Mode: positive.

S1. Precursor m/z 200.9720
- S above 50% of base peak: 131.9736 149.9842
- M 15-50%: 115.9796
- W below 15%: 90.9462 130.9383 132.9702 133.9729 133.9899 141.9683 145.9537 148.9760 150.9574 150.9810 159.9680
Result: Likely inorganic or metal-containing ion. RT = 13.4 min

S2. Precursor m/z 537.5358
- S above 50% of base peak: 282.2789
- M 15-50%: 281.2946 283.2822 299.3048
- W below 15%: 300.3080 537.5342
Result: [M+H]+ of C34H68N2O2; a weak lead is N-[2-(hexadecanoylamino)ethyl]hexadecanamide, CCCCCCCCCCCCCCCC(=O)NCCNC(=O)CCCCCCCCCCCCCCC or something close to it. Class: Fatty Acyls. RT = 12.0 min.
Possible structures for C34H68N2O2 [M+H]+ (probability): N-[2-(hexadecanoylamino)ethyl]hexadecanamide, CCCCCCCCCCCCCCCC(=O)NCCNC(=O)CCCCCCCCCCCCCCC, p=0.68; none of these, p=0.32
Peak assignments: 281.2946 C18H37N2+; 282.2789 C18H36NO+; 299.3048 C18H39N2O+; 537.5342 precursor

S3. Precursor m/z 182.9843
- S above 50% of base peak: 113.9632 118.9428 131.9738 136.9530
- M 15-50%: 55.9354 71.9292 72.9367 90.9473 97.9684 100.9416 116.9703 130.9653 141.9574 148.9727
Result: Likely inorganic or metal-containing ion. RT = 13.5 min

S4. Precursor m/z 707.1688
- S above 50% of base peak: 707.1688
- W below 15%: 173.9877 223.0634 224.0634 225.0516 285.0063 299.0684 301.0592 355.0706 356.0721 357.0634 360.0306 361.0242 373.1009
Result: Likely siloxane background ion. This scan alone may not settle the call. RT = 10.0 min

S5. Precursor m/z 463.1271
- S above 50% of base peak: 223.0632 225.0433 299.0610
- M 15-50%: 281.0486 285.0090 300.0617
- W below 15%: 207.0318 224.0637 226.0453 227.0333 283.0352 301.0610 355.0703 356.0718
Result: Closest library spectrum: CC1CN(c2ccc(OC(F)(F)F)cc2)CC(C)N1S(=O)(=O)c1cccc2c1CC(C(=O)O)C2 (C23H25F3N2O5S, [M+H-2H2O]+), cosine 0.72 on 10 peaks; too weak to name it. Formula: undetermined. RT = 8.3 min

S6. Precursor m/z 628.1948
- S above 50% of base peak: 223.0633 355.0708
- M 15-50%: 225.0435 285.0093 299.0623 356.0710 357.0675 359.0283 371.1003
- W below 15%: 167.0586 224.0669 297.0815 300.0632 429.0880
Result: Likely siloxane background ion. RT = 9.5 min

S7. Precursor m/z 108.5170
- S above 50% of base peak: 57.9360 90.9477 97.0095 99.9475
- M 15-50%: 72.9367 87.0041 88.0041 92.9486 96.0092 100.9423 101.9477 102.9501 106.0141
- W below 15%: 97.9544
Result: Likely inorganic or metal-containing ion. This scan alone may not settle the call. RT = 13.3 min

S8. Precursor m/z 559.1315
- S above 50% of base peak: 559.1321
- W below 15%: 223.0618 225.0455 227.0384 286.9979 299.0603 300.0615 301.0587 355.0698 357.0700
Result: Likely siloxane background ion. RT = 8.9 min

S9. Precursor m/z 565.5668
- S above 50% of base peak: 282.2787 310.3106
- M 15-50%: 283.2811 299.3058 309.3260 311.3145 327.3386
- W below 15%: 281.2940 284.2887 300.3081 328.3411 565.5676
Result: [M+H]+ of C36H72N2O2; probably N-[2-(hexadecanoylamino)ethyl]octadecanamide, CCCCCCCCCCCCCCCCCC(=O)NCCNC(=O)CCCCCCCCCCCCCCC or a near isomer. Class: Fatty Acyls. RT = 10.2 min.
Possible structures for C36H72N2O2 [M+H]+ (probability): N-[2-(hexadecanoylamino)ethyl]octadecanamide, CCCCCCCCCCCCCCCCCC(=O)NCCNC(=O)CCCCCCCCCCCCCCC, p=0.73; none of these, p=0.27
Peak assignments: 281.2940 C18H37N2+; 282.2787 C18H36NO+; 299.3058 C18H39N2O+; 309.3260 C20H41N2+; 310.3106 C20H40NO+; 327.3386 C20H43N2O+; 565.5676 precursor

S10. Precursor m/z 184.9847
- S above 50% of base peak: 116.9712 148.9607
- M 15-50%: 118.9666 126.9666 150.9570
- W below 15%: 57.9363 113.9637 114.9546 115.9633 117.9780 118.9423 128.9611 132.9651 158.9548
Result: Likely inorganic or metal-containing ion. RT = 13.3 min

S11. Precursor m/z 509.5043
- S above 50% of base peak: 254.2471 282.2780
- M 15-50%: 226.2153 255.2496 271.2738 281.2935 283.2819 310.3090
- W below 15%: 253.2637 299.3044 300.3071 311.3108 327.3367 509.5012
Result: [M+H]+ of C32H64N2O2; a weak lead is N-[2-(tetradecanoylamino)ethyl]hexadecanamide, CCCCCCCCCCCCCCCC(=O)NCCNC(=O)CCCCCCCCCCCCC or something close to it. Class: Fatty Acyls. RT = 11.2 min.
Possible structures for C32H64N2O2 [M+H]+ (probability): N-[2-(tetradecanoylamino)ethyl]hexadecanamide, CCCCCCCCCCCCCCCC(=O)NCCNC(=O)CCCCCCCCCCCCC, p=0.50; none of these, p=0.50
Peak assignments: 226.2153 C14H28NO+; 253.2637 C16H33N2+; 254.2471 C16H32NO+; 271.2738 C16H35N2O+; 281.2935 C18H37N2+; 282.2780 C18H36NO+; 299.3044 C18H39N2O+; 310.3090 C20H40NO+; 327.3367 C20H43N2O+; 509.5012 precursor

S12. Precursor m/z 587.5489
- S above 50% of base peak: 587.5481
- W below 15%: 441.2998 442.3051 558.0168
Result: Ion formula C36H72N2NaO2+; adduct and structure open. Another ion of the same compound would help confirm this. RT = 10.1 min

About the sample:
Acquired on: maXis
Study design: Food and beverage samples from Italy, including plants, insects, dairy and processed foods, were profiled by untargeted LC-MS/MS after ethanol-water extraction. The design is a survey of many food types, with no treatment groups.
This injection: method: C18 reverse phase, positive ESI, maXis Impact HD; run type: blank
Study: GFOP - Food - Italy - Italy plate2
Accession: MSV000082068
